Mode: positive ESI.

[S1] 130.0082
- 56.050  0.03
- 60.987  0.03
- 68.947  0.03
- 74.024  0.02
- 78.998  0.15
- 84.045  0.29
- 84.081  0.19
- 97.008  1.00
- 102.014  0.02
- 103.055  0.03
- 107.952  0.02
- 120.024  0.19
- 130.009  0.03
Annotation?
Reads as aluminium adduct ion (AlC3H5NO3+). Confidence 0.52. tR 217 s.

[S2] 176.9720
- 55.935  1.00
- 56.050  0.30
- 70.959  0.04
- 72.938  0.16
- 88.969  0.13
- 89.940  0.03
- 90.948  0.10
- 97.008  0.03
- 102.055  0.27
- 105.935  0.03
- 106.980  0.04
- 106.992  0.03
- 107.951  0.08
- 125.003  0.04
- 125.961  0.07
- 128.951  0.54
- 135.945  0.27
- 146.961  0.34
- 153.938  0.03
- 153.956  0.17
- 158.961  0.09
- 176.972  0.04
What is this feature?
Reads as inorganic or metal-containing ion. This scan alone may not settle the call. Confidence 0.78. tR 203 s.

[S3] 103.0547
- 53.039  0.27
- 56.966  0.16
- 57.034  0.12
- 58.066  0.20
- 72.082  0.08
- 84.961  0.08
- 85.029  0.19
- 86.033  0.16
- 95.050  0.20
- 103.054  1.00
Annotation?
Best ion formula, uncertain: C8H7+. tR 203 s.

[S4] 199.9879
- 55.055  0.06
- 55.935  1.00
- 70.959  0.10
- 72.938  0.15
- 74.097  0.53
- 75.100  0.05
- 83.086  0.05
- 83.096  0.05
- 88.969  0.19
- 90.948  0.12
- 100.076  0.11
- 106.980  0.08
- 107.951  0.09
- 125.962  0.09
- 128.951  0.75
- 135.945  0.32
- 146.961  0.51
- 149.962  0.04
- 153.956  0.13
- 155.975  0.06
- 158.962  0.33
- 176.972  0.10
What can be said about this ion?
Reads as inorganic or metal-containing ion. Confidence 0.80. tR 206 s.

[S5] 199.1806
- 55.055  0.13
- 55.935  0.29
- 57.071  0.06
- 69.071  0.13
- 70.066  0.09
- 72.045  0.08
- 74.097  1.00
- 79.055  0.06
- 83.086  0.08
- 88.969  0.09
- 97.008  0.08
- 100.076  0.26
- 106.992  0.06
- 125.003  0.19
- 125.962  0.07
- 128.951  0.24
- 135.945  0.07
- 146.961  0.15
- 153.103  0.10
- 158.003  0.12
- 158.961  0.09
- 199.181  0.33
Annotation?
Fragment formulas: 100.076 C5H10NO+, 74.097 C4H12N+, 55.055 C4H7+. Best ion formula, uncertain: C11H23N2O+. Confidence 0.57. tR 222 s.
Possible structures for C11H22N2O [M+H]+ (probability): 3-cyclohexyl-1,1-diethylurea, CCN(CC)C(=O)NC1CCCCC1 35%; other 65%

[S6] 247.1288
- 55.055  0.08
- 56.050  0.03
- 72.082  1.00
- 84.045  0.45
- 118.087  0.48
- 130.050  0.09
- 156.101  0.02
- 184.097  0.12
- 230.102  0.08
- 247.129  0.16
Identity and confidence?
Mass differences fit C5H7NO3 to 118.087. [M+H]+ of C10H18N2O5, probably gamma-glutamylvaline, CC(C)C(NC(=O)CCC(N)C(=O)O)C(=O)O. Class: Carboxylic acids and derivatives. Confidence 0.71. tR 222 s.
Possible structures for C10H18N2O5 [M+H]+ (probability): gamma-glutamylvaline, CC(C)C(NC(=O)CCC(N)C(=O)O)C(=O)O 71%; 2-amino-5-[[(1S)-1-carboxybutyl]amino]-5-oxopentanoic acid, CCCC(NC(=O)CCC(N)C(=O)O)C(=O)O 4%; other 25%

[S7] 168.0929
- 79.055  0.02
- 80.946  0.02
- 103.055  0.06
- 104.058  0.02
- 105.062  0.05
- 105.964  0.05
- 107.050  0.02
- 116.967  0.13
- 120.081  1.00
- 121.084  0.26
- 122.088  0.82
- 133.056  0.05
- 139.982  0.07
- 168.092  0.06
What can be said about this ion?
Mass differences fit CH2O2 to 122.088. Low-mass fragments fit 103.055 C8H7+. tR 206 s.

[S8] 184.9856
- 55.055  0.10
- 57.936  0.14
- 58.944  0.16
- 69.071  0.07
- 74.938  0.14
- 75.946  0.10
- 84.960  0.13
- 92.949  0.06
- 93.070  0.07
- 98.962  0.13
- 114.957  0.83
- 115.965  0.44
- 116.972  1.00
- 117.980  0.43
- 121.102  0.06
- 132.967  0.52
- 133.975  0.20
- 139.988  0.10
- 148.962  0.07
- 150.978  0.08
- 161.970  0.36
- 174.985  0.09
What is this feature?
Reads as inorganic or metal-containing ion. Confidence 0.80. tR 216 s.

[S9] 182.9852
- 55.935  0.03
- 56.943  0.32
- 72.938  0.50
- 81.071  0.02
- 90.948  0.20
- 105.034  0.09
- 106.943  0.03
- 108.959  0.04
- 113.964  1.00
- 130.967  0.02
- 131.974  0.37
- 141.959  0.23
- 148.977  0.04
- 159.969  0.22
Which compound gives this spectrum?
Reads as inorganic or metal-containing ion. Confidence 0.80. tR 208 s.

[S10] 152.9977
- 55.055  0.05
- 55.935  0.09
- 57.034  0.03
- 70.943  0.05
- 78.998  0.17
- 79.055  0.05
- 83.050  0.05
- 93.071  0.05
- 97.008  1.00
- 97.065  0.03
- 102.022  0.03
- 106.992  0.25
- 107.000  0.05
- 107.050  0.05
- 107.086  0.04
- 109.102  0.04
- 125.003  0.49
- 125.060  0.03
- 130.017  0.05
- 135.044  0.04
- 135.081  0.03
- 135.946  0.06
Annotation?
Reads as metal adduct ion. Confidence 0.77. tR 227 s.

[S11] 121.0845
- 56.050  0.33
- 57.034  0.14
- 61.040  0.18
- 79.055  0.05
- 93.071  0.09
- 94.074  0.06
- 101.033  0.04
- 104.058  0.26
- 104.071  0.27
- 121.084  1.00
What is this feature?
Mass differences fit NH3 to 104.058, HCN to 94.074. tR 202 s.

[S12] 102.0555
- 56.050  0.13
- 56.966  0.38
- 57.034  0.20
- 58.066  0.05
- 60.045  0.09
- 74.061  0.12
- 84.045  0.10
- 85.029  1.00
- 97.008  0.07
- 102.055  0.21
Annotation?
Mass differences fit NH3 to 85.029, CO to 74.061, CH3NO to 57.034, CH2O2 to 56.050. Ion C4H8NO2+, likely [M+H]+ of C4H7NO2; structure open. Confidence 0.74. tR 225 s.
Possible structures for C4H7NO2 [M+H]+ (probability): Acetoacetamide, CC(=O)CC(N)=O 27%; other 73%

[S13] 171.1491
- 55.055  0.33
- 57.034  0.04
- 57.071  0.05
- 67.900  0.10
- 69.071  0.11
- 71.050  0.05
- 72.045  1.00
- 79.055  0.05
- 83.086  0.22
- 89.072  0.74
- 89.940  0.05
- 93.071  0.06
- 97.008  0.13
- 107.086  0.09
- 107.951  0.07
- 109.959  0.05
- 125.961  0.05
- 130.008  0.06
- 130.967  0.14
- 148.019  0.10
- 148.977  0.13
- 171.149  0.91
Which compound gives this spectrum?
Peaks explained: 89.072 C3H9N2O+, 72.045 C3H6NO+. Ion C9H19N2O+, likely [M+H]+ of C9H18N2O; structure open. Confidence 0.90. tR 214 s.
Possible structures for C9H18N2O [M+H]+ (probability): 3-Cyclohexyl-1,1-dimethylurea, CN(C)C(=O)NC1CCCCC1 37%; other 63%

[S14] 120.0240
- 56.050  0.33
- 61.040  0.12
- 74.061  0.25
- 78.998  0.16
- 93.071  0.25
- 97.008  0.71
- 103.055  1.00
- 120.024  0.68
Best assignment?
Unassigned. tR 229 s.

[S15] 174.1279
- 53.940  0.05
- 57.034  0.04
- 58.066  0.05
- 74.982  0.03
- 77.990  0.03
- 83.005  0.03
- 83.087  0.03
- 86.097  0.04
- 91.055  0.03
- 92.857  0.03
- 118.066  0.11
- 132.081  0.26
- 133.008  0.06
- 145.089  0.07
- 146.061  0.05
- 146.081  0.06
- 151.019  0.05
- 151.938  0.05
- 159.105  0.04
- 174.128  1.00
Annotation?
Mass differences fit C3H6 to 132.081, C4H8 to 118.066. Ion C12H16N+, likely [M+H]+ of C12H15N; structure open. Confidence 0.86. tR 207 s.
Possible structures for C12H15N [M+H]+ (probability): 2,2,4-Trimethyl-1,2-dihydroquinoline, CC1=CC(C)(C)Nc2ccccc21 23%; other 77%

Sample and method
Organism or sample type: Mus musculus
Acquired on: Q Exactive
Preparation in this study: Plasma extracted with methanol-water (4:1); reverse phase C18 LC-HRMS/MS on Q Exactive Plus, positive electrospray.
This injection: material: blood plasma; strain: C57Bl/6j; method: C18 positive, Q Exactive Plus; extract: methanol-water (4:1); treatment: prebiotic; health: healthy
Project: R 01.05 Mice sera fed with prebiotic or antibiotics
Tags: C57Bl/6, Mice, plasma
